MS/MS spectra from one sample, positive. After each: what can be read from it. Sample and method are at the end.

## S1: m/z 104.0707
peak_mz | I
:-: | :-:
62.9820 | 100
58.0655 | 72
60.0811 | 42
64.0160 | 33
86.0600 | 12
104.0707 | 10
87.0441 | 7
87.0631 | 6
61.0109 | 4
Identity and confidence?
Likely formula C4H9NO2 ([M+H]+, ion C4H10NO2+). tR 8.4 min.

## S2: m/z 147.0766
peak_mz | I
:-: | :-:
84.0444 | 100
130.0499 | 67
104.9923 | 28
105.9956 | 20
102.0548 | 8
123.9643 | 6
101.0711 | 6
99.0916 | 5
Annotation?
Tentatively Glutamine, NC(=O)CCC(N)C(=O)O or a related isomer (C5H10N2O3, [M+H]+). Likely class: Carboxylic acids and derivatives. Estimated probability 0.55. tR 8.8 min.
Chance of each structure for C5H10N2O3 [M+H]+: 0.45 Glutamine, NC(=O)CCC(N)C(=O)O; 0.55 none of these
Peak assignments: m/z 84.0444 C4H6NO+ (loss of CH5NO2); m/z 101.0711 C4H9N2O+ (loss of CH2O2); m/z 102.0548 C4H8NO2+ (loss of CH3NO); m/z 130.0499 C5H8NO3+ (loss of NH3)

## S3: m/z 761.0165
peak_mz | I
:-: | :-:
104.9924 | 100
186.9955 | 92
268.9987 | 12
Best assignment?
Likely salt cluster ion: C18H27O18Na10+. Estimated probability 0.85. tR 8.4 min.

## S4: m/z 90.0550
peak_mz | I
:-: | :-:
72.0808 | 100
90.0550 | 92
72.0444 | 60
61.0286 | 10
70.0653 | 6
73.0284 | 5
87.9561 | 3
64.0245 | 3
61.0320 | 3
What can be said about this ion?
Likely formula C3H7NO2 ([M+H]+, ion C3H8NO2+). tR 8.8 min.

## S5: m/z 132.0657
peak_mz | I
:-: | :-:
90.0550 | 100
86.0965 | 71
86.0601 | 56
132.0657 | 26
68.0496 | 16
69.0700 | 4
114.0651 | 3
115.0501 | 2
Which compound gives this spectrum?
Likely N-acetylalanine, CC(=O)NC(C)C(=O)O (C5H9NO3, [M+H]+). Likely class: Carboxylic acids and derivatives. Estimated probability 0.73. tR 8.5 min.
Chance of each structure for C5H9NO3 [M+H]+: 0.73 N-acetylalanine, CC(=O)NC(C)C(=O)O; 0.27 none of these
Peak assignments: m/z 68.0496 C4H6N+ (loss of CH2O2 + H2O); m/z 86.0601 C4H8NO+ (loss of CH2O2); m/z 90.0550 C3H8NO2+ (loss of C2H2O); m/z 132.0657 C5H10NO3+ (precursor)

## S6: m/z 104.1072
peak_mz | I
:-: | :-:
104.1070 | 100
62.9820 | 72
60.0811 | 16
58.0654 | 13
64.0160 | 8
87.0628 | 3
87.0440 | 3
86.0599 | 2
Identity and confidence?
The ion is C5H14NO+. tR 8.8 min.

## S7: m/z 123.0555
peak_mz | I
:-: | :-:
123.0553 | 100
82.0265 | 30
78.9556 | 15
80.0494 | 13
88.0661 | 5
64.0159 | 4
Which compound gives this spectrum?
The ion is C6H7N2O+. tR 8.5 min.

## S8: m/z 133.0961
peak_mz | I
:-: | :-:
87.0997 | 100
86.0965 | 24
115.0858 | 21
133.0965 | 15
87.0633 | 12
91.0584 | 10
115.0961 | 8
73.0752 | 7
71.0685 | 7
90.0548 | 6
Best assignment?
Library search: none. No confident formula. Neutral losses: H2O to 115.0858. Fragments with one fitting formula: 90.0548 C3H8NO2+, 86.0965 C5H12N+. Possible markers: 86.0965 (leucine or isoleucine immonium). tR 8.6 min.

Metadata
Sample origin: Mus musculus
Mass spectrometer: Q Exactive
Method: Q Exactive; 13C6-glucose labelling
Material: bone marrow-derived macrophages
Project: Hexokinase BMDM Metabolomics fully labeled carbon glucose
Keywords: Hexokinase
